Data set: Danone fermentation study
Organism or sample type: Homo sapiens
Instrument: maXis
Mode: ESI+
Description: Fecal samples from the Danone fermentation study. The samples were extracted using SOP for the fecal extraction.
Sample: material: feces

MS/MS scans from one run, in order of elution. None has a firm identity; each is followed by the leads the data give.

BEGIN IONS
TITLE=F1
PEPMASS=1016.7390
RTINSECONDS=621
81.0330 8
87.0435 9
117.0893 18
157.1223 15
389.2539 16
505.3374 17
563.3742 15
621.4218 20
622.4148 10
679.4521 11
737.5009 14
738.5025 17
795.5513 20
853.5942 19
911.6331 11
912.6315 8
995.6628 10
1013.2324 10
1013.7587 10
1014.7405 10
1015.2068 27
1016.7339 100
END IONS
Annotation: By mass alone: 157.1223 C9H17O2+, 87.0435 C4H7O2+. No formula scored well. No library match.

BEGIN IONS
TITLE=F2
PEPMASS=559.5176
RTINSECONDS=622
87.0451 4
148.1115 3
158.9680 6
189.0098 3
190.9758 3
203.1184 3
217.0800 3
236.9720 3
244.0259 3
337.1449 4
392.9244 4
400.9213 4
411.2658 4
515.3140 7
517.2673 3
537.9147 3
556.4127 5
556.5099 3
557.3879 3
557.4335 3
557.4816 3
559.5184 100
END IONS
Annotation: Composition C34H68N2NaO2+; not identified further. Another ion of the same compound would help confirm this.

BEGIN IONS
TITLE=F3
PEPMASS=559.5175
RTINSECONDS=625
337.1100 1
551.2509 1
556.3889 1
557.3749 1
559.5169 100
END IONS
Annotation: Composition C34H68N2NaO2+; not identified further. Another ion of the same compound would help confirm this.

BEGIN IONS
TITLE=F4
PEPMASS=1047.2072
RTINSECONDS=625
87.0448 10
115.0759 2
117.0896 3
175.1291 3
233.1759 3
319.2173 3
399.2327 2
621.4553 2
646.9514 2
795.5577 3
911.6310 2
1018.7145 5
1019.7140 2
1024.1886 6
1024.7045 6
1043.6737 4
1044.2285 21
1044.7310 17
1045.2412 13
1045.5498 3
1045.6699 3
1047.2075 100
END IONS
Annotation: By mass alone: 115.0759 C6H11O2+, 87.0448 C4H7O2+. No formula scored well. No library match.

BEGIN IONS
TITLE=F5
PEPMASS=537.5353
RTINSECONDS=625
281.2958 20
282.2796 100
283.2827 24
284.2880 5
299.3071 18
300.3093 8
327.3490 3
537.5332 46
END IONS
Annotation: Tentatively N-[2-(hexadecanoylamino)ethyl]hexadecanamide, CCCCCCCCCCCCCCCC(=O)NCCNC(=O)CCCCCCCCCCCCCCC or a related isomer (C34H68N2O2, [M+H]+). A better scan would help confirm this.
Structure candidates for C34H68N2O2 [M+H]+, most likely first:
N-[2-(hexadecanoylamino)ethyl]hexadecanamide, CCCCCCCCCCCCCCCC(=O)NCCNC(=O)CCCCCCCCCCCCCCC: 0.70
none of these: 0.30
Annotated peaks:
m/z 281.2958 C18H37N2+
m/z 282.2796 C18H36NO+
m/z 537.5332 precursor

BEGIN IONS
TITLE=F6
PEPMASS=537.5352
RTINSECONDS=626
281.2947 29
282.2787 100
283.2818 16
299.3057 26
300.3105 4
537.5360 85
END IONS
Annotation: Tentatively N-[2-(hexadecanoylamino)ethyl]hexadecanamide, CCCCCCCCCCCCCCCC(=O)NCCNC(=O)CCCCCCCCCCCCCCC or a related isomer (C34H68N2O2, [M+H]+).
Structure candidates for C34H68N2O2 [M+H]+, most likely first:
N-[2-(hexadecanoylamino)ethyl]hexadecanamide, CCCCCCCCCCCCCCCC(=O)NCCNC(=O)CCCCCCCCCCCCCCC: 0.68
none of these: 0.32
Annotated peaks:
m/z 281.2947 C18H37N2+
m/z 282.2787 C18H36NO+
m/z 299.3057 C18H39N2O+
m/z 537.5360 precursor

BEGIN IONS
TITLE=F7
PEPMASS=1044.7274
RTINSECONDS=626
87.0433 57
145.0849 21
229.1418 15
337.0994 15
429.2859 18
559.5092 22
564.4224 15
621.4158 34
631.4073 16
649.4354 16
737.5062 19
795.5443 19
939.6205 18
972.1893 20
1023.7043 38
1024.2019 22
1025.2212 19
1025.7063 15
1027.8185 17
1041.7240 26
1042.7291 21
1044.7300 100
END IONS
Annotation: By mass alone: 87.0433 C4H7O2+. No formula scored well. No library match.

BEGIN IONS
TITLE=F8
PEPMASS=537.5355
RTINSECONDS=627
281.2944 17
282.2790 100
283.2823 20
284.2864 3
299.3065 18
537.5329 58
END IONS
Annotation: Tentatively N-[2-(hexadecanoylamino)ethyl]hexadecanamide, CCCCCCCCCCCCCCCC(=O)NCCNC(=O)CCCCCCCCCCCCCCC or a related isomer (C34H68N2O2, [M+H]+). Likely class: Fatty Acyls.
Structure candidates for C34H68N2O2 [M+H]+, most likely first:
N-[2-(hexadecanoylamino)ethyl]hexadecanamide, CCCCCCCCCCCCCCCC(=O)NCCNC(=O)CCCCCCCCCCCCCCC: 0.68
none of these: 0.32
Annotated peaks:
m/z 281.2944 C18H37N2+
m/z 282.2790 C18H36NO+
m/z 299.3065 C18H39N2O+
m/z 537.5329 precursor

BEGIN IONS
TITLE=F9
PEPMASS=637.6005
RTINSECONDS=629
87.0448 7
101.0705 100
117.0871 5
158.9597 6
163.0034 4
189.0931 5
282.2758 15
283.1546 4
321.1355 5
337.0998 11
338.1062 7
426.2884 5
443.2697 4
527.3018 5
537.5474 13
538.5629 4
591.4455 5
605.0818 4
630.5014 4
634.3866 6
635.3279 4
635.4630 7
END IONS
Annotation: Reads as inorganic or metal-containing ion. A better scan would help confirm this.

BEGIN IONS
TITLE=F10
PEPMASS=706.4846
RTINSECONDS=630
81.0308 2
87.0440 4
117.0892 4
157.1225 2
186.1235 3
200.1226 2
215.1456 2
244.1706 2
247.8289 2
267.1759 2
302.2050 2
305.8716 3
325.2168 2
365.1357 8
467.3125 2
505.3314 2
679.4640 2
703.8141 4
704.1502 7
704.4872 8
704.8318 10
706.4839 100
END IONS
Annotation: By mass alone: 157.1225 C9H17O2+, 87.0440 C4H7O2+. No formula scored well. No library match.

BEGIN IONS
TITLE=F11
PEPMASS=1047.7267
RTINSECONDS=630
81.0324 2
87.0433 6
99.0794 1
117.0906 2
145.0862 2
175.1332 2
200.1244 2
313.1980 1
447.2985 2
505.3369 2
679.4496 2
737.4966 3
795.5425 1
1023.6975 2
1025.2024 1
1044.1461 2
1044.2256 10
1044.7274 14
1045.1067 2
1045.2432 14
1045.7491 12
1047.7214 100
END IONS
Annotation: By mass alone: 145.0862 C7H13O3+, 87.0433 C4H7O2+. No formula scored well. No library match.

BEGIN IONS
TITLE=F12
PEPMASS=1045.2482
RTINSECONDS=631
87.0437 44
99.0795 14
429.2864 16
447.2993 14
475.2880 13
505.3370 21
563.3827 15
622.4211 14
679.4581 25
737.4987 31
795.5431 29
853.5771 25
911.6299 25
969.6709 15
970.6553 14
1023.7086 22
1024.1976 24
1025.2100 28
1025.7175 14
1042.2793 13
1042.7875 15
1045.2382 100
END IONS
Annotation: By mass alone: 87.0437 C4H7O2+. No formula scored well. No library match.

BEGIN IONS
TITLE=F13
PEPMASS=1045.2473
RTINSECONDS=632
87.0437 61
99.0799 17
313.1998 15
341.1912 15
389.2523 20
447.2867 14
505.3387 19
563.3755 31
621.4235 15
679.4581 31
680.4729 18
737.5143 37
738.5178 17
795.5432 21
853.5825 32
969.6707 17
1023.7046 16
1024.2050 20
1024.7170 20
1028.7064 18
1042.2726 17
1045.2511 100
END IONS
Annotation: By mass alone: 87.0437 C4H7O2+. No formula scored well. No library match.

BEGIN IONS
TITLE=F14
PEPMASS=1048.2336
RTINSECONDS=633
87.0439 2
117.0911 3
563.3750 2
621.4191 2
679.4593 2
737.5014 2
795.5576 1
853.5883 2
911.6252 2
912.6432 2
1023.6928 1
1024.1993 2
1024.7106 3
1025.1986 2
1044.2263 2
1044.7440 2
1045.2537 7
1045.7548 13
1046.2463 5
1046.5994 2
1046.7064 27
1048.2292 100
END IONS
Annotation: By mass alone: 117.0911 C6H13O2+, 87.0439 C4H7O2+. No formula scored well. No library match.

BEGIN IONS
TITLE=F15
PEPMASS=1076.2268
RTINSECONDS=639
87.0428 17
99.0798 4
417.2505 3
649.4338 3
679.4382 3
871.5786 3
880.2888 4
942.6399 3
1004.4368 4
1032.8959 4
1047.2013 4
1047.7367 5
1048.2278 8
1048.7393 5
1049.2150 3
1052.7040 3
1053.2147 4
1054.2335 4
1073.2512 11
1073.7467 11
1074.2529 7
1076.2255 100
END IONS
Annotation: Neutral losses: HCN to 1049.2150, CO to 1048.2278. No formula scored well. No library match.
